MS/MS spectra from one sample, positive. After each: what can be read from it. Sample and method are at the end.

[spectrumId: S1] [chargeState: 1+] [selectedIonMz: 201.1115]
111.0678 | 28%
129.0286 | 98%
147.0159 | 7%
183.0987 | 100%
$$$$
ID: Best ion formula, uncertain: C10H17O4+. A better scan would help confirm this. Much of the strong signal is not assigned to this ion. It comes off at 414 s.

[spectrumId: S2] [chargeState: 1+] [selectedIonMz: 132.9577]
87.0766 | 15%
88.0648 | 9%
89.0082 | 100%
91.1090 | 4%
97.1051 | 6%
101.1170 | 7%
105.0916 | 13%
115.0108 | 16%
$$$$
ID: Likely inorganic or metal-containing ion. A better scan would help confirm this. (p = 0.69). It comes off at 414 s.

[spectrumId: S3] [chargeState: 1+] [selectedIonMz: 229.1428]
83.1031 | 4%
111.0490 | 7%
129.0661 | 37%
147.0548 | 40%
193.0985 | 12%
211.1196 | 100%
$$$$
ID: Ion formula C12H21O4+; adduct and structure open. A better scan would help confirm this. Much of the strong signal is not assigned to this ion. It comes off at 415 s.

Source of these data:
Species: Homo sapiens
MS platform: LTQ Orbitrap Velos (Thermo Scientific)
Preparation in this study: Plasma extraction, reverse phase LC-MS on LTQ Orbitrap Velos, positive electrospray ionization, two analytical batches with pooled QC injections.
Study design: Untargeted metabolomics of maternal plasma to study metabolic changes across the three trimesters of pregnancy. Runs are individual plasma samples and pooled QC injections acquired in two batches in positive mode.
Material: maternal plasma
Project: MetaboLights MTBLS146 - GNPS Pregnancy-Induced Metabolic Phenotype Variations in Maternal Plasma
Tags: Homo sapiens
